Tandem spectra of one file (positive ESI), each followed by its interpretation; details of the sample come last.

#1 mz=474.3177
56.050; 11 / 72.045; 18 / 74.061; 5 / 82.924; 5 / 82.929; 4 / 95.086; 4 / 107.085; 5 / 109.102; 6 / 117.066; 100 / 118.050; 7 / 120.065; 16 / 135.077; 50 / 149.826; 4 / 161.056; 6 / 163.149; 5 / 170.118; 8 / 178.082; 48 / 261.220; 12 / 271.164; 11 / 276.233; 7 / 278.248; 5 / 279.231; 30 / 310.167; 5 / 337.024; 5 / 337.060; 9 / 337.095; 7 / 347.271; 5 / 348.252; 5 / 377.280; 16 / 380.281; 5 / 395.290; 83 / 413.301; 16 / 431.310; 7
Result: Low-mass fragments fit 120.065 C4H10NO3+, 118.050 C4H8NO3+, 117.066 C4H9N2O2+, 109.102 C8H13+, 107.085 C8H11+, 72.045 C3H6NO+, 56.050 C3H6N+. No confident formula. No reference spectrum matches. Retention time: 403 s.

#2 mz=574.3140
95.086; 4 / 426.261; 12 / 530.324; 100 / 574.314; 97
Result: Best ion formula, uncertain: C33H45NNaO6+. Retention time: 404 s.
Assigned peaks: m/z 95.086 C7H11+ | m/z 426.261 C24H37NNaO4+ | m/z 530.324 C32H45NNaO4+ | m/z 574.314 precursor

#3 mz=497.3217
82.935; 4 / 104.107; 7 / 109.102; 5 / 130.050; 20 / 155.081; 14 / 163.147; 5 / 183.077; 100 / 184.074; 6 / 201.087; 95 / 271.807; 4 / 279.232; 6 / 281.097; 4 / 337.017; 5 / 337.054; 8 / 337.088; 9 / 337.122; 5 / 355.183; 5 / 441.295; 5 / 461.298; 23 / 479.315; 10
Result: Best ion formula, uncertain: C26H45N2O7+. Retention time: 433 s.
Assigned peaks: m/z 104.107 C5H14NO+ | m/z 109.102 C8H13+ | m/z 130.050 C5H8NO3+ | m/z 155.081 C7H11N2O2+ | m/z 163.147 C12H19+ | m/z 183.077 C8H11N2O3+ | m/z 201.087 C8H13N2O4+ | m/z 279.232 C18H31O2+ | m/z 441.295 C23H41N2O6+

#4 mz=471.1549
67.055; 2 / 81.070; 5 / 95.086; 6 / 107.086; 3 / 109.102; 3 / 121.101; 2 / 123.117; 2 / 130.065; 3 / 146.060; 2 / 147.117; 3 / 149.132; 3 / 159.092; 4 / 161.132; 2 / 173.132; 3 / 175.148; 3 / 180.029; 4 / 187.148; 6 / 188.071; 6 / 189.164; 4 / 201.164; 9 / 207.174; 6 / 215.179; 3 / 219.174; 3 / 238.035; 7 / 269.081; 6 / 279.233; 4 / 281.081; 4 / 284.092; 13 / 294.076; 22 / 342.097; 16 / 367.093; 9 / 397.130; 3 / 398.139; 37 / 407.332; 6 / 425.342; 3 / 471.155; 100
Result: Best ion formula, uncertain: C27H23N2O6+. Retention time: 441 s.
Assigned peaks: m/z 67.055 C5H7+ | m/z 81.070 C6H9+ | m/z 95.086 C7H11+ | m/z 107.086 C8H11+ | m/z 109.102 C8H13+ | m/z 121.101 C9H13+ | m/z 130.065 C9H8N+ | m/z 146.060 C9H8NO+ | m/z 147.117 C11H15+ | m/z 159.092 C10H11N2+ | m/z 180.029 C8H6NO4+ | m/z 188.071 C11H10NO2+ | m/z 238.035 C10H8NO6+ | m/z 269.081 C16H13O4+ | m/z 281.081 C17H13O4+ | m/z 284.092 C16H14NO4+ | m/z 294.076 C17H12NO4+ | m/z 342.097 C18H16NO6+ | m/z 367.093 C19H15N2O6+ | m/z 398.139 C25H20NO4+ | m/z 471.155 precursor

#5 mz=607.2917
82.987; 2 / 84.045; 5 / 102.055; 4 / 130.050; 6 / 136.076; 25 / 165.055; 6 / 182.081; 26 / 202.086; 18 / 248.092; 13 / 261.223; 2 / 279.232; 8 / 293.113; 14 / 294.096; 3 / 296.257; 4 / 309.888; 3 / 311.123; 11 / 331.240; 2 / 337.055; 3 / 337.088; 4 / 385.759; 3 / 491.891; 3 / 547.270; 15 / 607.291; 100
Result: Mass differences fit C2H4O2 to 547.270. Low-mass fragments fit 130.050 C5H8NO3+, 102.055 C4H8NO2+, 84.045 C4H6NO+. No confident formula. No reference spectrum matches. Retention time: 418 s.

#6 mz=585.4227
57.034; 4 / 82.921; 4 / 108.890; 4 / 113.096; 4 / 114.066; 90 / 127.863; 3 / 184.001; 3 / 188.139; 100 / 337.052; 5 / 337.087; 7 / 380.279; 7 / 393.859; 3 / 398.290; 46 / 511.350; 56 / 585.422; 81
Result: Ranked ion formulas (unconfirmed): C30H57N4O7+, score 0.09. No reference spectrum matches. Retention time: 415 s.

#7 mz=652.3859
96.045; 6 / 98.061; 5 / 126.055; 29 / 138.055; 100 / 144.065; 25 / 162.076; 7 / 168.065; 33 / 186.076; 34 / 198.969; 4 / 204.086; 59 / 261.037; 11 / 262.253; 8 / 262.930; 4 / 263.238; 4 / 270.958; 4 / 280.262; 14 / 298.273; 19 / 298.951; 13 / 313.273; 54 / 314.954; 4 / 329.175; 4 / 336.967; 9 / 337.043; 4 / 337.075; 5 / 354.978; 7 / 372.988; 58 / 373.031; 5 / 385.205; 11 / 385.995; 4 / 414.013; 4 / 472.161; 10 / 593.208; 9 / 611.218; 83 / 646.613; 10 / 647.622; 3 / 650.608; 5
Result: Low-mass fragments fit 144.065 C6H10NO3+, 126.055 C6H8NO2+, 96.045 C5H6NO+. No confident formula. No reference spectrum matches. Retention time: 509 s.

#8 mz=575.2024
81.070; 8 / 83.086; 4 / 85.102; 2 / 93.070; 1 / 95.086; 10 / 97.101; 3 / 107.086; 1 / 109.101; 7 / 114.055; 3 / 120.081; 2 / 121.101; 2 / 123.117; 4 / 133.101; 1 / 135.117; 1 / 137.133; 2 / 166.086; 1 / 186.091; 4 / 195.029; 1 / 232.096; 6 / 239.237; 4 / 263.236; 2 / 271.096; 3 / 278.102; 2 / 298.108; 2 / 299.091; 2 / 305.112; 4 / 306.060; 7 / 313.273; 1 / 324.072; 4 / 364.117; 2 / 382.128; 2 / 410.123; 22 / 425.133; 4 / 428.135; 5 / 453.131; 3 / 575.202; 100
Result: Ranked ion formulas (unconfirmed): C31H31N2O9+, score 0.51. If right, neutral C31H30N2O9, [M+H]+. Under C31H31N2O9+: peaks explained: 453.131 C23H21N2O8+, 428.135 C22H22NO8+, 425.133 C22H21N2O7+, 410.123 C22H20NO7+, 382.128 C21H20NO6+, 364.117 C21H18NO5+, 324.072 C14H14NO8+, 306.060 C14H12NO7+, 305.112 C15H17N2O5+, 299.091 C17H15O5+, 298.108 C17H16NO4+, 278.102 C14H16NO5+, 271.096 C16H15O4+, 232.096 C13H14NO3+, 195.029 C9H7O5+, 186.091 C12H12NO+, 166.086 C9H12NO2+, 137.133 C10H17+, 135.117 C10H15+, 133.101 C10H13+, 123.117 C9H15+, 121.101 C9H13+, 120.081 C8H10N+, 114.055 C5H8NO2+, 109.101 C8H13+, 107.086 C8H11+, 97.101 C7H13+, 95.086 C7H11+, 93.070 C7H9+, 85.102 C6H13+, 83.086 C6H11+, 81.070 C6H9+. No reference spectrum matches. Retention time: 423 s.

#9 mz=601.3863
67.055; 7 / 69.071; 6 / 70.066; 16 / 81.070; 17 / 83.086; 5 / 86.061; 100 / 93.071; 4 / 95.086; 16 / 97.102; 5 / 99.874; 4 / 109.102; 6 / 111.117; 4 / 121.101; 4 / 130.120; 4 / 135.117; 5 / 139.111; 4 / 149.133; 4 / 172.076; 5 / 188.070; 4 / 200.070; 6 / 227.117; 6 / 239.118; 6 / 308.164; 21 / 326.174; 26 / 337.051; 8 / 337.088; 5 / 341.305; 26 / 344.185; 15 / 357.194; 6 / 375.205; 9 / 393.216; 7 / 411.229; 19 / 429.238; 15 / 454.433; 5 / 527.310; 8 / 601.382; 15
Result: Best ion formula, uncertain: C34H53N2O7+. Retention time: 424 s.
Assigned peaks: m/z 67.055 C5H7+ | m/z 69.071 C5H9+ | m/z 70.066 C4H8N+ | m/z 81.070 C6H9+ | m/z 83.086 C6H11+ | m/z 86.061 C4H8NO+ | m/z 95.086 C7H11+ | m/z 97.102 C7H13+ | m/z 109.102 C8H13+ | m/z 135.117 C10H15+ | m/z 149.133 C11H17+ | m/z 172.076 C11H10NO+ | m/z 200.070 C12H10NO2+ | m/z 227.117 C14H15N2O+ | m/z 239.118 C15H15N2O+ | m/z 308.164 C20H22NO2+ | m/z 326.174 C20H24NO3+ | m/z 341.305 C21H41O3+ | m/z 344.185 C20H26NO4+ | m/z 411.229 C24H31N2O4+ | m/z 429.238 C24H33N2O5+ | m/z 527.310 C30H43N2O6+ | m/z 601.382 precursor

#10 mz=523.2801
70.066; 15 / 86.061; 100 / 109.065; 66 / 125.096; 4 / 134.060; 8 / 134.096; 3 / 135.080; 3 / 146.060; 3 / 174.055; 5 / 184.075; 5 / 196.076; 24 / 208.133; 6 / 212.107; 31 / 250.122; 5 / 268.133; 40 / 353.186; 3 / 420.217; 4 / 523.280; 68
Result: Low-mass fragments fit 109.065 C7H9O+, 86.061 C4H8NO+, 70.066 C4H8N+. Ranked ion formulas (unconfirmed): C30H39N2O6+, score 0.33. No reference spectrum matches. Retention time: 453 s.

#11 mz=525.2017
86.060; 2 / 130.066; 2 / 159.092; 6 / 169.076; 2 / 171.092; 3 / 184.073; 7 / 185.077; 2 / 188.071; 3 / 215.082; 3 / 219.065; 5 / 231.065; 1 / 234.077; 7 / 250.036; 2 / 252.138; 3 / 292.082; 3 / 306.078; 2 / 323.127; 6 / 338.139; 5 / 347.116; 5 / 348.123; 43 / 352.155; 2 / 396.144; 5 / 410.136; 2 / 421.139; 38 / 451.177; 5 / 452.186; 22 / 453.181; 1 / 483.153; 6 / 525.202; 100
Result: Mass differences fit C3H6 to 483.153. Low-mass fragments fit 171.092 C11H11N2+, 159.092 C10H11N2+, 86.060 C4H8NO+. Ranked ion formulas (unconfirmed): C31H29N2O6+, score 0.14. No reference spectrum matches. Retention time: 439 s.

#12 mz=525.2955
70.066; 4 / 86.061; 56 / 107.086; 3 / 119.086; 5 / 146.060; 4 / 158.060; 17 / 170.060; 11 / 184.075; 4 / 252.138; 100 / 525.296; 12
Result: Best ion formula, uncertain: C26H47NaO7P+. This ion alone may not settle the call. Retention time: 441 s.

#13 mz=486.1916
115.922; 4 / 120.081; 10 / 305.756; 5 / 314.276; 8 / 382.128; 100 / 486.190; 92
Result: Best ion formula, uncertain: C29H28NO6+. Retention time: 407 s.
Assigned peaks: m/z 120.081 C8H10N+ | m/z 382.128 C21H20NO6+ | m/z 486.190 precursor
Structure candidates for C29H27NO6 [M+H]+, most likely first: 16% CC(C)c1cccc(OCC(=O)Oc2ccc3cc(C(=O)NC(C)c4ccccc4)c(=O)oc3c2)c1 | 5% CCCc1ccc(OCC(=O)Oc2ccc3cc(C(=O)NC(C)c4ccccc4)c(=O)oc3c2)cc1 | 4% Cc1cc(C)c(C)c(OCC(=O)Oc2ccc3cc(C(=O)NC(C)c4ccccc4)c(=O)oc3c2)c1 | 3% CC(C)c1ccc(OCC(=O)Oc2ccc3cc(C(=O)NC(C)c4ccccc4)c(=O)oc3c2)cc1 | 3% Cc1ccc(C)c(OCC(=O)Oc2ccc3cc(C(=O)NC(C)c4ccccc4)c(=O)oc3c2)c1C | 69% other

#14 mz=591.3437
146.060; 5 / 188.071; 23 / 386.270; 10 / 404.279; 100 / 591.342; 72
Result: C35H47N2O6+; most likely C35H46N2O6 as [M+H]+. No structure assigned. Retention time: 400 s.
Assigned peaks: m/z 146.060 C9H8NO+ | m/z 188.071 C11H10NO2+ | m/z 386.270 C24H36NO3+ | m/z 404.279 C24H38NO4+ | m/z 591.342 precursor

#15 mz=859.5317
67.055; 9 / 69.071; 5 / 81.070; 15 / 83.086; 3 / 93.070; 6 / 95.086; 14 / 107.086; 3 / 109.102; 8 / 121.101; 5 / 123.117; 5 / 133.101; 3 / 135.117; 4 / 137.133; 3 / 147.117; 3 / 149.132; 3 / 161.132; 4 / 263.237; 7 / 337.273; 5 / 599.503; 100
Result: A weak lead: PI 36:4, C45H79O13P, [M+H]+. Retention time: 454 s.
Assigned peaks: m/z 67.055 C5H7+ | m/z 69.071 C5H9+ | m/z 81.070 C6H9+ | m/z 93.070 C7H9+ | m/z 95.086 C7H11+ | m/z 109.102 C8H13+ | m/z 121.101 C9H13+ | m/z 123.117 C9H15+ | m/z 263.237 C18H31O+ | m/z 337.273 C21H37O3+ | m/z 599.503 C39H67O4+

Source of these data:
Species: Indigofera suffruticosa
MS platform: Orbitrap Fusion
Run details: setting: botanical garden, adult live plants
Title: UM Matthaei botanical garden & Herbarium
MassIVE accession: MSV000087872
